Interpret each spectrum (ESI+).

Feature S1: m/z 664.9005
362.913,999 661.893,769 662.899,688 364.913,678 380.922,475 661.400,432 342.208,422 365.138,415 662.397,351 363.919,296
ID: Likely inorganic or metal-containing ion. This scan alone may not settle the call. (p = 0.58). It comes off at 9.8 min.

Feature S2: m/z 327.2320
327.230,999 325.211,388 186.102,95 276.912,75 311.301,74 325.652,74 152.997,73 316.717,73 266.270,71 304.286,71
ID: Best ion formula, uncertain: C20H32NaO2+. Another ion of the same compound would help confirm this. It comes off at 9.8 min.

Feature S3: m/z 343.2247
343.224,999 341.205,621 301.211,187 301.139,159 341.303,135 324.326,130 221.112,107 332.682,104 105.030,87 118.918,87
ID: Best ion formula, uncertain: C20H32NaO3+. This scan alone may not settle the call. It comes off at 9.9 min.

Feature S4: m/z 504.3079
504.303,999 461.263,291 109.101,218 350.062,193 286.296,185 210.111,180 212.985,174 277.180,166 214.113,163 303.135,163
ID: Best ion formula, uncertain: C23H48NNaO7P+. This scan alone may not settle the call. It comes off at 9.9 min.

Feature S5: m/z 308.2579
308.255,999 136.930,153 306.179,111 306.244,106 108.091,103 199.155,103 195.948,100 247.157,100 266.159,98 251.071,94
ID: Best ion formula, uncertain: C17H35NNaO2+. Another ion of the same compound would help confirm this. It comes off at 10.1 min.

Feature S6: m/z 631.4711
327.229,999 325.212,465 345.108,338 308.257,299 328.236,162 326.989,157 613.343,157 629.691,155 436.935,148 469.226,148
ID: Best ion formula, uncertain: C40H64NaO4+. This scan alone may not settle the call. Some main peaks are unassigned, so the spectrum may be mixed. It comes off at 10.1 min.

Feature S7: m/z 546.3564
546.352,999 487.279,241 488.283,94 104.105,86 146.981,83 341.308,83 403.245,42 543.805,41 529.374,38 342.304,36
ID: A weak lead: LPC 18:0, C26H54NO7P, [M+Na]+. (p = 0.55). It comes off at 10.2 min.
Peak formulas, by exact mass: 546.352 = C26H54NNaO7P+ precursor | 487.279 = C23H45NaO7P+ | 146.981 = C2H5NaO4P+ | 104.105 = C5H14NO+

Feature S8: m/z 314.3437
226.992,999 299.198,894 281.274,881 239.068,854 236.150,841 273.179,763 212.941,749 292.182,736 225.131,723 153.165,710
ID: Best ion formula, uncertain: C20H44NO+. This scan alone may not settle the call. It comes off at 10.2 min.

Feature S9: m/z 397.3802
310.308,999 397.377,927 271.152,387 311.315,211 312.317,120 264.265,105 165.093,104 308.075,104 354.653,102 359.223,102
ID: Ion C24H49N2O2+, likely [M+H]+ of C24H48N2O2; structure open. This scan alone may not settle the call. (p = 0.72). It comes off at 10.2 min.
Peak formulas, by exact mass: 397.377 = C24H49N2O2+ precursor | 310.308 = C20H40NO+ | 264.265 = C18H34N+

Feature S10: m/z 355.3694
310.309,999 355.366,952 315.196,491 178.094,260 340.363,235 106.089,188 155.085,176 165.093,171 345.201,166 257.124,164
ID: Best ion formula, uncertain: C22H47N2O+. This scan alone may not settle the call. Some main peaks are unassigned, so the spectrum may be mixed. It comes off at 10.2 min.

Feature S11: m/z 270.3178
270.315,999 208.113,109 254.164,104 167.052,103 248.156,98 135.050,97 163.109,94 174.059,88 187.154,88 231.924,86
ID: Best ion formula, uncertain: C18H40N+. This scan alone may not settle the call. It comes off at 10.2 min.

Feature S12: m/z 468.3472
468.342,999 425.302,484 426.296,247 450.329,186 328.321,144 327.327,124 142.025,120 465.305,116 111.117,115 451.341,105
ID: Composition C23H51NO6P+; not identified further. This scan alone may not settle the call. It comes off at 10.3 min.

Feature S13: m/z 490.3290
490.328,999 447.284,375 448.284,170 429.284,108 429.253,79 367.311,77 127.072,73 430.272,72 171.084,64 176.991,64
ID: Composition C23H50NNaO6P+; not identified further. This scan alone may not settle the call. It comes off at 10.3 min.

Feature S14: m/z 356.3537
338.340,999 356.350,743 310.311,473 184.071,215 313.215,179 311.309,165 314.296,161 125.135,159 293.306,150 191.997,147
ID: Composition C22H46NO2+; not identified further. It comes off at 10.3 min.

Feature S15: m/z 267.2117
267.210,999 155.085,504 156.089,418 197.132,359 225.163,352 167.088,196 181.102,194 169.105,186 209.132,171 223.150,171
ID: Best ion formula, uncertain: C20H27+. It comes off at 10.4 min.

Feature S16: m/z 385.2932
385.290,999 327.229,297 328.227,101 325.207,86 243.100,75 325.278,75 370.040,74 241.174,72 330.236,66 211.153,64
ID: Formula: undetermined. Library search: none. It comes off at 10.5 min.

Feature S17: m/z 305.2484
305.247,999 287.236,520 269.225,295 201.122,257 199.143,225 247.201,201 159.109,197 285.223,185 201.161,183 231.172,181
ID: Composition C20H33O2+; not identified further. It comes off at 10.5 min.

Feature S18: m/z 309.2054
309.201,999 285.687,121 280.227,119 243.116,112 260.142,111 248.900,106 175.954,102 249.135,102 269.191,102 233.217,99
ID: Best ion formula, uncertain: C16H30NaO4+. This scan alone may not settle the call. It comes off at 10.6 min.

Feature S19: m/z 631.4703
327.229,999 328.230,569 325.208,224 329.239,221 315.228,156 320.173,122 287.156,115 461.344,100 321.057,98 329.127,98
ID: Best ion formula, uncertain: C40H64NaO4+. This scan alone may not settle the call. (p = 0.70). It comes off at 10.6 min.
Peak formulas, by exact mass: 461.344 = C32H45O2+

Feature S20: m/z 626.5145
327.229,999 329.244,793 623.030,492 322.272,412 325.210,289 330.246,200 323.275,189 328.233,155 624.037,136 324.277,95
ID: Best ion formula, uncertain: C40H68NO4+. Another ion of the same compound would help confirm this. (p = 0.53). It comes off at 10.8 min.
Peak formulas, by exact mass: 329.244 = C22H33O2+ | 327.229 = C22H31O2+ | 322.272 = C20H36NO2+

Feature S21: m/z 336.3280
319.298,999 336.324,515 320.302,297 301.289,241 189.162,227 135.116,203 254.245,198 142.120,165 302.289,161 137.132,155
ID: Best ion formula, uncertain: C22H42NO+. (p = 0.60). It comes off at 10.8 min.
Peak formulas, by exact mass: 336.324 = C22H42NO+ precursor | 319.298 = C22H39O+ | 301.289 = C22H37+ | 254.245 = C16H32NO+ | 142.120 = C8H16NO+ | 137.132 = C10H17+ | 135.116 = C10H15+

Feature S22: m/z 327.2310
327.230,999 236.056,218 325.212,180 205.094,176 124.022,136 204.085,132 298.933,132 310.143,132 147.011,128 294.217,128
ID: Best ion formula, uncertain: C20H32NaO2+. Another ion of the same compound would help confirm this. Some main peaks are unassigned, so the spectrum may be mixed. It comes off at 11.1 min.

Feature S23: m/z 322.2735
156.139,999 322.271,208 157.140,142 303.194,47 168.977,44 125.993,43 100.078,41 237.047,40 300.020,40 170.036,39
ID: Best ion formula, uncertain: C20H36NO2+. This scan alone may not settle the call. (p = 0.90). It comes off at 11.1 min.
Peak formulas, by exact mass: 322.271 = C20H36NO2+ precursor | 156.139 = C9H18NO+

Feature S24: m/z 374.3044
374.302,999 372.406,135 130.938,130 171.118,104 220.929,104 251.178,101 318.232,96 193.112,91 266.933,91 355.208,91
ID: Best ion formula, uncertain: C22H41NNaO2+. Another ion of the same compound would help confirm this. It comes off at 11.1 min.

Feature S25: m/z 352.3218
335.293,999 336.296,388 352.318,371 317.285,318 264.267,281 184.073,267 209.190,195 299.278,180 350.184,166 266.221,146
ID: Best ion formula, uncertain: C22H42NO2+. This scan alone may not settle the call. Some main peaks are unassigned, so the spectrum may be mixed. It comes off at 11.2 min.

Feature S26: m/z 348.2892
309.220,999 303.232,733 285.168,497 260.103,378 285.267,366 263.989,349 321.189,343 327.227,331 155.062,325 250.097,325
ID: Best ion formula, uncertain: C20H39NNaO2+. Another ion of the same compound would help confirm this. Some main peaks are unassigned, so the spectrum may be mixed. It comes off at 11.2 min.

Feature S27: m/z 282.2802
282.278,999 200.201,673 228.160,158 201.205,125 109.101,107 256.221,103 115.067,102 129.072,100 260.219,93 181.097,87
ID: Best ion formula, uncertain: C18H36NO+. It comes off at 11.3 min.

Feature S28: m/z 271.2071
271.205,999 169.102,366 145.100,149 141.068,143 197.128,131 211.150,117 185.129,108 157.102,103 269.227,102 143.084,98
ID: Best ion formula, uncertain: C19H27O+. (p = 0.58). It comes off at 11.3 min.
Peak formulas, by exact mass: 271.205 = C19H27O+ precursor | 169.102 = C13H13+ | 157.102 = C12H13+ | 145.100 = C11H13+ | 143.084 = C11H11+ | 141.068 = C11H9+

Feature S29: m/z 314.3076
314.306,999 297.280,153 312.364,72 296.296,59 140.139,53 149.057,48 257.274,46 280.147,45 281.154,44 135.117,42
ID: Best ion formula, uncertain: C19H40NO2+. It comes off at 11.3 min.

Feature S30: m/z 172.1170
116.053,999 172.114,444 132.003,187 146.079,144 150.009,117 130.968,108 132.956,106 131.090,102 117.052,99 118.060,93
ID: Ion C9H18NS+, likely [M+H]+ of C9H17NS; structure open. This scan alone may not settle the call. (p = 0.81). It comes off at 11.4 min.
Peak formulas, by exact mass: 172.114 = C9H18NS+ precursor | 131.090 = C7H15S+ | 116.053 = C5H10NS+
Structure candidates for C9H17NS [M+H]+, most likely first: CC1=NC(CC(C)C)SC1C (0.14) | not listed (0.86)

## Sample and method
Sample origin: Fusobacterium nucleatum
MS platform: maXis
Material: biofilm extract
Data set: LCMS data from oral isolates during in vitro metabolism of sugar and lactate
Keywords: oral bacteria
Repository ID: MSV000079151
